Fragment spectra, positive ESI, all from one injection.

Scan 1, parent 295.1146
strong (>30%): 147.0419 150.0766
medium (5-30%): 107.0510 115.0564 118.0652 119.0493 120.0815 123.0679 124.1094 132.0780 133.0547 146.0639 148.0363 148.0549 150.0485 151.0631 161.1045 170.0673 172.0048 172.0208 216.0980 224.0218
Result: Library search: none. No formula scored well. Retention 172 s.

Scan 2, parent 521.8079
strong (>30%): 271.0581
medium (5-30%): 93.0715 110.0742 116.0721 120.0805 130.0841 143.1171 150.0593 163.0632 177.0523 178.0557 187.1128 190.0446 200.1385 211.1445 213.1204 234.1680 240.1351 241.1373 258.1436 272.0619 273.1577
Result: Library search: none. No formula scored well. By mass alone: 120.0805 C8H10N+. Retention 245 s.

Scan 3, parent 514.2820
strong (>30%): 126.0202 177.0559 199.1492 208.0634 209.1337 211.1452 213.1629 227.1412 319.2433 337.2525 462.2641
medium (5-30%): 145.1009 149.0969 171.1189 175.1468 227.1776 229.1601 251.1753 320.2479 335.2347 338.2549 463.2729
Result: The ion is C26H44NO7S+. This scan alone may not settle the call. Retention 272 s.

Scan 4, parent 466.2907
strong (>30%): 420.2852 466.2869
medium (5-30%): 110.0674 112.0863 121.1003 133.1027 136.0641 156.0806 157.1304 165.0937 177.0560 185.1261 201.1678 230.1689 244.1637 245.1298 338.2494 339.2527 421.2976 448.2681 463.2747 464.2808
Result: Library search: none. No formula scored well. Losses from the precursor: CH2O2 to 420.2852. By mass alone: 156.0806 C11H10N+, 121.1003 C9H13+, 112.0863 C5H10N3+. Retention 275 s.

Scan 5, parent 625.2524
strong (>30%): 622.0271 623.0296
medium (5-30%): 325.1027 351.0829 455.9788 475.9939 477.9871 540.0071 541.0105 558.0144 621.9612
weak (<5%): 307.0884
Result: The ion is C36H37N2O8+. Much of the strong signal is not assigned to this ion. Retention 309 s.

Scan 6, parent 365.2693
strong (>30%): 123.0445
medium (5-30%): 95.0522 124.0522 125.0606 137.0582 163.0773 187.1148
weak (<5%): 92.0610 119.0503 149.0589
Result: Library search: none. Ranked ion formulas (unconfirmed): C22H37O4+ 0.42. By mass alone: 123.0445 C7H7O2+. Retention 391 s.

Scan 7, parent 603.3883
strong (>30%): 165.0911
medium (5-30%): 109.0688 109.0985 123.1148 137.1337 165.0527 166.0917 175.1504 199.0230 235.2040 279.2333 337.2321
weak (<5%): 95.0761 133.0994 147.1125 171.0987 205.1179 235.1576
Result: Best ion formula, uncertain: C35H55O8+. Class: Prenol lipids. Confidence 0.80. Retention 454 s.
Fragment ions: 199.0230 C8H7O6+; 165.0911 C10H13O2+

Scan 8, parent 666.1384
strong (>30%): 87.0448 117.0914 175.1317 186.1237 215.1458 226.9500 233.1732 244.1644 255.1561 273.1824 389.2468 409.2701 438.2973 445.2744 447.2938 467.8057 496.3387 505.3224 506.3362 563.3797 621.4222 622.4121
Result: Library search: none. No formula scored well. By mass alone: 117.0914 C6H13O2+, 87.0448 C4H7O2+. Retention 713 s.

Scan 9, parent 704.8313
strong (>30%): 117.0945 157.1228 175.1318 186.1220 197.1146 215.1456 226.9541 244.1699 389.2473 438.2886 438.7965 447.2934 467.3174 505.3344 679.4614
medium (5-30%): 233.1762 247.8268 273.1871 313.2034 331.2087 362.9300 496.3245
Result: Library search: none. No formula scored well. By mass alone: 157.1228 C9H17O2+. Retention 779 s.

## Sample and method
Sample origin: Mus musculus
Acquired on: maXis
Preparation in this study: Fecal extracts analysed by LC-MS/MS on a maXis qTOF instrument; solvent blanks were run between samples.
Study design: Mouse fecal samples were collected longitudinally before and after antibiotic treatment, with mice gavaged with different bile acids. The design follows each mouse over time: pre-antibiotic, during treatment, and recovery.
Time: 24 hours
Method: maXis qTOF, LC-MS/MS
Material: feces
Treatment: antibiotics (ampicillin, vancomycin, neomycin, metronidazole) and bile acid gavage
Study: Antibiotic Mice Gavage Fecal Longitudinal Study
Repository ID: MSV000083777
